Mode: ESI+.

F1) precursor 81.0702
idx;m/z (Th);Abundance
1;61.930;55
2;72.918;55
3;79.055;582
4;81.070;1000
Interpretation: The ion is C6H9+. This scan alone may not settle the call. tR 3.4 min.

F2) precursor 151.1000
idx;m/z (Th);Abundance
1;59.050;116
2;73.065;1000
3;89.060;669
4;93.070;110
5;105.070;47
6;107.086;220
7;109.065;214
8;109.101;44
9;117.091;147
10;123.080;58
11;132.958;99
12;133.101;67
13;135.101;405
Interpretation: Fragments with one fitting formula: 107.086 C8H11+, 93.070 C7H9+. Formula: undetermined. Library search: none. tR 3.4 min.

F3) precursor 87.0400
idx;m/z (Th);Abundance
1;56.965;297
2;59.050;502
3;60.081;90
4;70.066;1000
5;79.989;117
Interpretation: Formula: undetermined. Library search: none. tR 3.4 min.

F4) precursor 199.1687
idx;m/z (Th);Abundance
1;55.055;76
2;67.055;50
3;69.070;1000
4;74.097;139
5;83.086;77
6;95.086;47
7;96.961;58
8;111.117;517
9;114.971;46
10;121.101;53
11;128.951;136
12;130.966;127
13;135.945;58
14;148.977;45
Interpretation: Likely formula C12H22O2 ([M+H]+, ion C12H23O2+). (p = 0.89). tR 3.4 min.

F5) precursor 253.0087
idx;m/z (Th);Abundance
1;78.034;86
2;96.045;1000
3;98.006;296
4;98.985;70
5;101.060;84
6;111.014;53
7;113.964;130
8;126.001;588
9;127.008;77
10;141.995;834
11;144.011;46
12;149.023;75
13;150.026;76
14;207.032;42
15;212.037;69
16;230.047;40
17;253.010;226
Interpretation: [M+H]+ of C10H8N2O2S2; best candidate, uncertain: Dipyrithione, [O-][n+]1ccccc1SSc1cccc[n+]1[O-]. (p = 0.66). tR 3.4 min.
Ranked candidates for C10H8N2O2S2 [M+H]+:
  Dipyrithione, [O-][n+]1ccccc1SSc1cccc[n+]1[O-] (0.66)
  not listed (0.34)

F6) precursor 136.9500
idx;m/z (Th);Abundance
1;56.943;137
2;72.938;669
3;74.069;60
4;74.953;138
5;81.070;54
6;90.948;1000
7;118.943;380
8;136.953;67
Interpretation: Reads as inorganic or metal-containing ion. (p = 0.80). tR 3.4 min.

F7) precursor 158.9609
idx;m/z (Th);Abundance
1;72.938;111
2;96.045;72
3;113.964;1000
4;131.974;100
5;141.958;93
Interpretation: Reads as inorganic or metal-containing ion. (p = 0.80). tR 3.5 min.

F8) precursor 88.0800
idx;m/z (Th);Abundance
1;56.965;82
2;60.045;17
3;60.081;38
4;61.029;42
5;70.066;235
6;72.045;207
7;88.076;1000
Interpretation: Formula: undetermined. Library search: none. tR 3.5 min.

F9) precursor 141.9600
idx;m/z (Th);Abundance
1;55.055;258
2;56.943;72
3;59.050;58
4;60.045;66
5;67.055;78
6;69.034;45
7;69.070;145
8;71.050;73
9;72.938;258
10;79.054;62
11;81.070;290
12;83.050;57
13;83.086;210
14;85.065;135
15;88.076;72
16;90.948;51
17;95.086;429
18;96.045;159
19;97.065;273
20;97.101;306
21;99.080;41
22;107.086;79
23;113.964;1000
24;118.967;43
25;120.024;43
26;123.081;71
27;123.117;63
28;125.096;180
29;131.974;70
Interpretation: Formula: undetermined. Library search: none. tR 3.5 min.

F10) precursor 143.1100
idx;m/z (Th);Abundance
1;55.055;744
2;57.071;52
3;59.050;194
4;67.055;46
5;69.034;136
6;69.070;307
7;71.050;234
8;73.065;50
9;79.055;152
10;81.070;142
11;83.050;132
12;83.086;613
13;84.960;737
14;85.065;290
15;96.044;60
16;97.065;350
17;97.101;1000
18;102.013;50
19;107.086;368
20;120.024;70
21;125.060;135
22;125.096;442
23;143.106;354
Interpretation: Formula: undetermined. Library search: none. tR 3.5 min.

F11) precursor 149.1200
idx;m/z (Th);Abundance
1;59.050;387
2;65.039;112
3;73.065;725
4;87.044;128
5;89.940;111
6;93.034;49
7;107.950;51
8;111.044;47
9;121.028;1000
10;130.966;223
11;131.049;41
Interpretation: Formula: undetermined. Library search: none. tR 3.5 min.

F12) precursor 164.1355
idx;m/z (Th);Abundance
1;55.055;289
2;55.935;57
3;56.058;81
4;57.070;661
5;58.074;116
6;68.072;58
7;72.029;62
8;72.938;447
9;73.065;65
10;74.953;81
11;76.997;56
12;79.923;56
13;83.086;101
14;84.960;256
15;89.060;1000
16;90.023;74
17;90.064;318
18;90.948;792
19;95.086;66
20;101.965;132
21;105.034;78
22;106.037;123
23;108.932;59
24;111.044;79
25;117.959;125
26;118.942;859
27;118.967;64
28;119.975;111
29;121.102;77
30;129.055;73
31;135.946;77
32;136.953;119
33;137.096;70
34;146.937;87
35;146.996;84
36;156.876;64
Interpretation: Formula: undetermined. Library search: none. tR 3.5 min.

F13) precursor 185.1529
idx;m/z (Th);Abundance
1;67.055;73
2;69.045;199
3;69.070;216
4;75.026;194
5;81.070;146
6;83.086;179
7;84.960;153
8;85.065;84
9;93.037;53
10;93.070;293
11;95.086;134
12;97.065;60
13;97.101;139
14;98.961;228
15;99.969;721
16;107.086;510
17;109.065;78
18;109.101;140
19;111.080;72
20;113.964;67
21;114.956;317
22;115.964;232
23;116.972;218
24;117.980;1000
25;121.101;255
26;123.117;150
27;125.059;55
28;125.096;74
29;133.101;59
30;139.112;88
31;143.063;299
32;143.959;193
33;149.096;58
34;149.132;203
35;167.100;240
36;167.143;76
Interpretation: Neutral losses: 2 H2O to 149.132. Likely formula C11H20O2 ([M+H]+, ion C11H21O2+). Much of the strong signal is not assigned to this ion. tR 3.5 min.

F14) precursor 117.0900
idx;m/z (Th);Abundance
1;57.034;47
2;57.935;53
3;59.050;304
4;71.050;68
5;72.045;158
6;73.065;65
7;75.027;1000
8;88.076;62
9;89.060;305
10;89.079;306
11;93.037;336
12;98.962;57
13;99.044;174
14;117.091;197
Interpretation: Neutral losses: C2H4 to 89.060. Fragments: 89.060 C4H9O2+, 59.050 C3H7O+. Likely formula C6H12O2 ([M+H]+, ion C6H13O2+). Much of the strong signal is not assigned to this ion. tR 3.5 min.

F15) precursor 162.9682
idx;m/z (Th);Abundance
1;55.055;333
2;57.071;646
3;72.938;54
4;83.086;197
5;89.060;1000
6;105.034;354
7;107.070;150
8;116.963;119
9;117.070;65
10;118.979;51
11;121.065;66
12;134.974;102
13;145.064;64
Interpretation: Neutral losses: CO to 134.974, CH2O2 to 116.963. Formula: undetermined. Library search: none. tR 3.5 min.

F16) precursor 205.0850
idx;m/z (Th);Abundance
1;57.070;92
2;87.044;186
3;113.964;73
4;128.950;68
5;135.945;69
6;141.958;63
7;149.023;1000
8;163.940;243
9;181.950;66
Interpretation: Neutral losses: C4H8 to 149.023. The ion is C12H13O3+. This scan alone may not settle the call. (p = 0.96). tR 3.5 min.

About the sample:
Organisms in the study include: Bacteria, Fungi
MS platform: Q Exactive Plus
Material: building material coupon swab
Setting: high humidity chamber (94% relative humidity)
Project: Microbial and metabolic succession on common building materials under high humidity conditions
Tags: metabolomics, built environment
